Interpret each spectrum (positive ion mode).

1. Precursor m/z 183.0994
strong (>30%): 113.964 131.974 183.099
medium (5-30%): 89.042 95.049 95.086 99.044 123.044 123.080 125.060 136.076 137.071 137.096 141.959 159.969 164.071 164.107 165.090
Tentative composition C6H11N6O+. A better scan would help confirm this. Retention time: 0.8 min.

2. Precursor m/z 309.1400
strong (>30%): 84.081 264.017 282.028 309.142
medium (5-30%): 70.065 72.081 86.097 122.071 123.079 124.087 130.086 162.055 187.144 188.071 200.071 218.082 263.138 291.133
By mass alone: 86.097 C5H12N+, 84.081 C5H10N+, 72.081 C4H10N+, 70.065 C4H8N+. Possible markers: 86.097 (leucine or isoleucine immonium), 84.081 (lysine or pipecolate immonium), 70.065 (proline immonium). Retention time: 0.8 min.

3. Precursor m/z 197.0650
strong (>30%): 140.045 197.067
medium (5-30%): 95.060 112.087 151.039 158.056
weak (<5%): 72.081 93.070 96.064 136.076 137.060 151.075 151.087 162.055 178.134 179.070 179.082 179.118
By mass alone: 95.060 C5H7N2+. Retention time: 0.8 min.

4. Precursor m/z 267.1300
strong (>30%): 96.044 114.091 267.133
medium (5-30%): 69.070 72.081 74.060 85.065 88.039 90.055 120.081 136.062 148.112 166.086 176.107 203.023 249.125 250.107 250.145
Candidate ion formulas, none certain: C8H19N4O6+, score 0.25. By mass alone: 90.055 C3H8NO2+, 88.039 C3H6NO2+, 74.060 C3H8NO+, 72.081 C4H10N+, 69.070 C5H9+. Retention time: 0.8 min.

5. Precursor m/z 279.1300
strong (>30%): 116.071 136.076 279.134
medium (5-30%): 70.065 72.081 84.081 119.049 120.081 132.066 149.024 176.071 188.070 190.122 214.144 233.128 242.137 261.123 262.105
Candidate ion formulas, none certain: C9H19N4O6+, score 0.32. By mass alone: 132.066 C5H10NO3+, 120.081 C8H10N+, 116.071 C5H10NO2+, 84.081 C5H10N+, 72.081 C4H10N+, 70.065 C4H8N+. Possible markers: 70.065 (proline immonium). Retention time: 0.8 min.

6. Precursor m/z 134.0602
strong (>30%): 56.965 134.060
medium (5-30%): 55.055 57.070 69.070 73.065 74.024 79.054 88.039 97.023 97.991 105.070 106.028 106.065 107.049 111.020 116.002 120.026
Tentative composition C8H8NO+. Retention time: 0.8 min.

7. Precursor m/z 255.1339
strong (>30%): 148.112 [C10H14N+] 175.123 [C11H15N2+ loss of CH4O4]
medium (5-30%): 84.081 [C5H10N+] 94.065 [C6H8N+] 134.096 [C9H12N+] 140.034 [C6H6NO3+] 158.096 [C11H12N+ loss of CH7NO4] 176.107 [C11H14NO+ loss of CH5NO3] 191.118 [C11H15N2O+ loss of CH2O2 + H2O] 219.113 [C12H15N2O2+ loss of 2 H2O] 237.123 [C12H17N2O3+ loss of H2O] 255.134 [precursor]
weak (<5%): 82.065 [C5H8N+] 163.123 176.126 192.102 [C11H14NO2+ loss of CH5NO2] 195.113 [C10H15N2O2+ loss of C2H4O2] 209.129
Tentatively pyrraline, NC(CCCCn1c(C=O)ccc1CO)C(=O)O (C12H18N2O4, [M+H]+). Estimated probability 0.69. Retention time: 0.9 min.
Chance of each structure for C12H18N2O4 [M+H]+: pyrraline, NC(CCCCn1c(C=O)ccc1CO)C(=O)O 69%; NC(CCCCc1cc(CO)[nH]c1C=O)C(=O)O 4%; none of these 27%

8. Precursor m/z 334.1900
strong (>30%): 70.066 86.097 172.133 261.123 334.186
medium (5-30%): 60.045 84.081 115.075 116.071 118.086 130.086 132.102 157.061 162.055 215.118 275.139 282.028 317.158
By mass alone: 157.061 C6H9N2O3+, 118.086 C5H12NO2+, 116.071 C5H10NO2+, 86.097 C5H12N+, 84.081 C5H10N+, 70.066 C4H8N+, 60.045 C2H6NO+. Possible markers: 86.097 (leucine or isoleucine immonium), 84.081 (lysine or pipecolate immonium), 70.066 (proline immonium). Retention time: 0.9 min.

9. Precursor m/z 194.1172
strong (>30%): 194.118 [precursor]
medium (5-30%): 58.066 [C3H8N+] 70.065 [C4H8N+] 135.044 [C8H7O2+ loss of C3H9N] 153.055 171.959 176.071 176.107 [C11H14NO+ loss of H2O] 178.123 189.970
weak (<5%): 69.070 [C5H9+] 93.070 [C7H9+] 107.049 [C7H7O+ loss of C4H9NO] 118.046 125.060 [C7H9O2+ loss of C4H7N] 148.076 [C9H10NO+ loss of C2H6O] 149.060 [C9H9O2+ loss of C2H7N] 177.054
Ion C11H16NO2+, likely [M+H]+ of C11H15NO2; structure open. Estimated probability 0.88. Retention time: 0.9 min.

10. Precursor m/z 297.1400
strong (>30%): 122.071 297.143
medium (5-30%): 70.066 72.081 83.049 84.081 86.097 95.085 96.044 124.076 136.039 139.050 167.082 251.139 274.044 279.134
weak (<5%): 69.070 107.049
By mass alone: 124.076 C7H10NO+, 95.085 C7H11+, 86.097 C5H12N+, 84.081 C5H10N+, 72.081 C4H10N+, 70.066 C4H8N+, 69.070 C5H9+. Possible markers: 84.081 (lysine or pipecolate immonium). Retention time: 0.9 min.

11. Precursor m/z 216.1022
strong (>30%): 121.065 [C8H9O+ loss of C5H5NO]
medium (5-30%): 96.044 [C5H6NO+] 216.102 [precursor]
weak (<5%): 70.065 93.070 122.068
Ion C13H14NO2+, likely [M+H]+ of C13H13NO2; structure open. Estimated probability 0.80. Retention time: 0.9 min.

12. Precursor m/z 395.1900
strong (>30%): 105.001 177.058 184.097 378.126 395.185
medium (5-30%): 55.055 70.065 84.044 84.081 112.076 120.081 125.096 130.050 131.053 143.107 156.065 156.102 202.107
By mass alone: 130.050 C5H8NO3+, 120.081 C8H10N+, 84.081 C5H10N+, 84.044 C4H6NO+, 70.065 C4H8N+, 55.055 C4H7+. Possible markers: 120.081 (phenylalanine immonium), 84.081 (lysine or pipecolate immonium), 84.044 (glutamate or glutamine fragment). Retention time: 0.9 min.

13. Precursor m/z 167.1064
strong (>30%): 84.960 109.065 [C7H9O+ loss of C3H6O]
medium (5-30%): 79.054 [C6H7+ loss of C4H8O2] 81.070 [C6H9+ loss of C4H6O2] 85.065 [C5H9O+ loss of C5H6O] 93.070 [C7H9+ loss of C3H6O2] 102.970 107.086 [C8H11+ loss of C2H4O2] 120.081 120.981 121.101 123.081 [C8H11O+ loss of C2H4O] 125.060 [C7H9O2+ loss of C3H6] 125.096 [C8H13O+ loss of C2H2O] 149.060 149.096 [C10H13O+ loss of H2O] 150.091 167.106 [precursor]
Ion C10H15O2+, likely [M+H]+ of C10H14O2; structure open. Estimated probability 0.82. Retention time: 1.0 min.

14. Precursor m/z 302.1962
strong (>30%): 102.091 [C5H12NO+] 302.196 [precursor]
medium (5-30%): 62.060 [C2H8NO+] 72.081 [C4H10N+] 81.070 [C6H9+] 84.081 [C5H10N+] 86.097 [C5H12N+] 123.117 [C9H15+] 185.165
weak (<5%): 70.065 116.071 [C5H10NO2+] 128.107 [C7H14NO+] 130.086 132.066 [C5H10NO3+] 143.118 213.160 274.043 279.085
Ion C15H28NO5+, likely [M+H]+ of C15H27NO5; structure open. Estimated probability 0.70. Retention time: 1.0 min.
Chance of each structure for C15H27NO5 [M+H]+: CC1(C)CC(OC(=O)CCC(=O)O)CC(C)(C)N1CCO 18%; CCON1C(C)(C)CC(OC(=O)CCC(=O)O)CC1(C)C 5%; none of these 77%

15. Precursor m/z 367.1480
strong (>30%): 144.081 [C10H10N+] 146.060 [C9H8NO+] 156.081 [C11H10N+] 188.071 [C11H10NO2+] 229.097 [C13H13N2O2+] 230.081 [C13H12NO3+] 332.112 [C17H18NO6+ loss of H2O + NH3] 349.141 [C17H21N2O6+ loss of H2O] 367.148 [precursor]
medium (5-30%): 70.065 [C4H8N+] 84.081 [C5H10N+] 110.071 116.070 [C5H10NO2+] 130.065 [C9H8N+] 202.087 [C12H12NO2+] 252.074 [C11H12N2O5+•] 258.112 [C15H16NO3+] 276.122 [C15H18NO4+ loss of C2H5NO3]
[M+H]+ of C17H22N2O7; probably 1-beta-D-Glucopyranosyl-L-tryptophan, NC(Cc1cn(C2OC(CO)C(O)C(O)C2O)c2ccccc12)C(=O)O or a near isomer. Estimated probability 0.82. Retention time: 1.0 min.
Chance of each structure for C17H22N2O7 [M+H]+: Tryptophan 2-C-mannoside, NC(Cc1c(C2OC(CO)C(O)C(O)C2O)[nH]c2ccccc12)C(=O)O 30%; 1-beta-D-Glucopyranosyl-L-tryptophan, NC(Cc1cn(C2OC(CO)C(O)C(O)C2O)c2ccccc12)C(=O)O 22%; O=C(O)C1Cc2c([nH]c3ccccc23)C(C(O)C(O)C(O)C(O)CO)N1 3%; none of these 45%

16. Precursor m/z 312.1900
strong (>30%): 70.065 [C4H8N+] 84.081 [C5H10N+] 96.081 [C6H10N+] 169.133 [C9H17N2O+] 312.190 [precursor]
medium (5-30%): 72.081 [C4H10N+] 83.086 [C6H11+] 86.097 [C5H12N+] 110.060 [C6H8NO+] 114.092 [C6H12NO+] 116.070 [C5H10NO2+] 134.096 [C9H12N+] 136.076 [C8H10NO+] 167.118 [C9H15N2O+] 197.128 [C10H17N2O2+] 215.139 [C10H19N2O3+ loss of C5H7NO] 248.127 [C14H18NO3+ loss of CH8N2O] 294.135
[M+H]+ of C15H25N3O4; a weak lead is Val-pro-pro, CC(C)C(N)C(=O)N1CCCC1C(=O)N1CCCC1C(=O)O or something close to it. Estimated probability 0.51. Retention time: 1.0 min.
Chance of each structure for C15H25N3O4 [M+H]+: Val-pro-pro, CC(C)C(N)C(=O)N1CCCC1C(=O)N1CCCC1C(=O)O 51%; none of these 49%

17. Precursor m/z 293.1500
strong (>30%): 70.065 [C4H8N+] 234.076 [C12H12NO4+ loss of C3H9N] 293.149 [precursor]
medium (5-30%): 81.034 [C5H5O+] 84.081 [C5H10N+] 86.097 [C5H12N+] 96.044 [C5H6NO+] 112.087 114.055 [C5H8NO2+] 116.071 [C5H10NO2+] 120.081 [C8H10N+] 130.086 [C6H12NO2+] 162.055 [C9H8NO2+] 167.082 [C8H11N2O2+] 168.101 [C9H14NO2+] 206.081 [C11H12NO3+ loss of C4H9NO] 248.092 [C13H14NO4+ loss of C2H7N] 275.139 [C15H19N2O3+ loss of H2O]
Tentative composition C15H21N2O4+. Estimated probability 0.57. Retention time: 1.0 min.

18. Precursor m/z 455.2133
strong (>30%): 116.071 [C5H10NO2+] 195.076 [C9H11N2O3+] 223.072 [C10H11N2O4+]
medium (5-30%): 70.066 [C4H8N+] 72.081 [C4H10N+] 170.975 188.985 250.931 268.942 294.144 [C14H20N3O4+] 322.140 [C15H20N3O5+]
weak (<5%): 83.086 110.071 171.959 186.947 188.071 [C11H10NO2+] 224.075 351.020
Tentative composition C20H31N4O8+. This spectrum alone may not be enough to confirm it. Estimated probability 0.58. Retention time: 1.0 min.
Chance of each structure for C20H32N4O9 [M+H-H2O]+: CC(C)C(NC(=O)C1CCCN1C(=O)C(CCC(=O)O)NC(=O)C(N)CCC(=O)O)C(=O)O (in silico) 10%; none of these 90%

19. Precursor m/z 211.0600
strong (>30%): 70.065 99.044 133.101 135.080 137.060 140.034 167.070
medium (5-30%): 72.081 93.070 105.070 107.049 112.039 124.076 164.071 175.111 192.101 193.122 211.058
Losses from the precursor: CO2 to 167.070, C2H2O3 to 137.060. By mass alone: 140.034 C6H6NO3+, 105.070 C8H9+, 93.070 C7H9+. Retention time: 1.0 min.

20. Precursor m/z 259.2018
strong (>30%): 72.081 [C4H10N+] 128.071 [C6H10NO2+]
medium (5-30%): 58.066 [C3H8N+] 70.065 [C4H8N+] 84.081 [C5H10N+] 86.097 [C5H12N+] 115.086 [C5H11N2O+] 116.071 [C5H10NO2+] 130.086 [C6H12NO2+] 158.092 175.119 200.128 [C10H18NO3+ loss of C3H9N] 240.159 241.163 242.093 242.150 242.175 [C13H24NO3+ loss of NH3] 259.202 [precursor]
Ion C13H27N2O3+, likely [M+H]+ of C13H26N2O3; structure open. Estimated probability 0.73. Retention time: 1.0 min.
Chance of each structure for C13H26N2O3 [M+H]+: NCCCCNC(=O)CCCCCCCC(=O)O (in silico) 15%; none of these 85%

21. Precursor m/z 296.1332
strong (>30%): 164.093 [C7H10N5+]
medium (5-30%): 72.081 [C4H10N+] 84.081 [C5H10N+] 86.097 [C5H12N+] 122.071 [C6H8N3+] 272.048 296.134 [precursor]
weak (<5%): 70.065 96.044 100.076 114.092 120.081 130.086 136.039 148.076 183.099 250.106 257.032
Tentative composition C12H18N5O4+. Estimated probability 0.73. Retention time: 1.0 min.
Chance of each structure for C12H17N5O4 [M+H]+: N6,N6-Dimethyladenosine, CN(C)c1ncnc2c1ncn2C1OC(CO)C(O)C1O 13%; none of these 87%

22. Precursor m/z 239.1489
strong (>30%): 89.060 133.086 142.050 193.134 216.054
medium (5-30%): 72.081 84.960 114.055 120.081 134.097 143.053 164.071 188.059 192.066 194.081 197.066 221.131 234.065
By mass alone: 134.097 C9H12N+, 120.081 C8H10N+, 114.055 C5H8NO2+, 89.060 C4H9O2+, 72.081 C4H10N+. Possible markers: 89.060 (polyethylene glycol unit). Retention time: 1.0 min.

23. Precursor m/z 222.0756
strong (>30%): 119.049 [C8H7O+] 120.081 [C8H10N+] 123.080 [C8H11O+ loss of C3HNO3] 151.075 [C9H11O2+ loss of C2HNO2] 169.086 176.071 [C10H10NO2+ loss of CH2O2] 181.085 204.138 222.077 [precursor]
medium (5-30%): 58.066 [C3H8N+] 69.070 [C5H9+] 105.070 [C8H9+] 141.091 166.086 [C9H12NO2+ loss of C2O2] 178.123 186.090 187.096 204.101
Ion C11H12NO4+, likely [M+H]+ of C11H11NO4; structure open. Estimated probability 0.80. Retention time: 1.0 min.
Chance of each structure for C11H11NO4 [M+H]+: 2-(oxaldehydoylamino)-3-phenylpropanoic acid, O=CC(=O)NC(Cc1ccccc1)C(=O)O 21%; none of these 79%

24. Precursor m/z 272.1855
strong (>30%): 114.091 [C6H12NO+]
medium (5-30%): 86.097 [C5H12N+] 128.107 [C7H14NO+]
weak (<5%): 70.065 72.081 [C4H10N+] 84.081 100.076 115.095 116.071 172.061
Tentative composition C14H26NO4+. This ion alone may not settle the call. Estimated probability 0.57. Retention time: 1.0 min.

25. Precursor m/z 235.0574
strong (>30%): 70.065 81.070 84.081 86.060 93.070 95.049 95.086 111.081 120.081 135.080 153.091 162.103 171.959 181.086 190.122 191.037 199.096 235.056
By mass alone: 95.086 C7H11+, 93.070 C7H9+, 86.060 C4H8NO+, 84.081 C5H10N+, 81.070 C6H9+, 70.065 C4H8N+. Possible markers: 84.081 (lysine or pipecolate immonium), 70.065 (proline immonium). Retention time: 1.0 min.

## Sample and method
Organism or sample type: Homo sapiens
Mass spectrometer: Q Exactive
Preparation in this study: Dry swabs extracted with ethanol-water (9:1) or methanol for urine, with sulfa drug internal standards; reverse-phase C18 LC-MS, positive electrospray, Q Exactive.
This injection: method: C18 positive ESI, Q Exactive; extract: ethanol-water (9:1); material: feces; clinical group: healthy
Dataset: Amerindians UrbanizationGradient
Keywords: feces, urine, skin, urban
